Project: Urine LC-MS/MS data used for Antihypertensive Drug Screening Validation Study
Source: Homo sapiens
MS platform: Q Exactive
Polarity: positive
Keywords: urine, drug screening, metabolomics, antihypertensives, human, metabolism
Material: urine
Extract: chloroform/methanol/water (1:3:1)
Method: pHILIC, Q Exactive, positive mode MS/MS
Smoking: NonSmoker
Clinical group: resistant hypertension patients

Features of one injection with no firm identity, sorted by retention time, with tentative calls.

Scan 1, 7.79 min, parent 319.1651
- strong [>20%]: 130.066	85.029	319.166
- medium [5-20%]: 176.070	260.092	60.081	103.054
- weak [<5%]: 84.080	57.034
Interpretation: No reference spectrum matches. No formula scored well. By mass alone: 103.054 C8H7+, 85.029 C4H5O2+, 60.081 C3H10N+. Often a marker: 85.029 (the acylcarnitine marker); isomers are possible.

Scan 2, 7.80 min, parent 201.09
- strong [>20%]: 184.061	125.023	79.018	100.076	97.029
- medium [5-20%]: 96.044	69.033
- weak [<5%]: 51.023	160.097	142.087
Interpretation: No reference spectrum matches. No formula scored well. By mass alone: 97.029 C5H5O2+, 79.018 C5H3O+, 69.033 C4H5O+.

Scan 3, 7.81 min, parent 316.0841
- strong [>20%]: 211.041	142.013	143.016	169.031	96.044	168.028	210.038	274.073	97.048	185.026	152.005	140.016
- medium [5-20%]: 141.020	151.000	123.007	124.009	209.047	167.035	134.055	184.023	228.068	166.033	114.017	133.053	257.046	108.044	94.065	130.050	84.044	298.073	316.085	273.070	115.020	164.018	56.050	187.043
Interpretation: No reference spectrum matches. No formula scored well. By mass alone: 130.050 C5H8NO3+, 108.044 C6H6NO+, 96.044 C5H6NO+, 94.065 C6H8N+, 84.044 C4H6NO+, 56.050 C3H6N+.
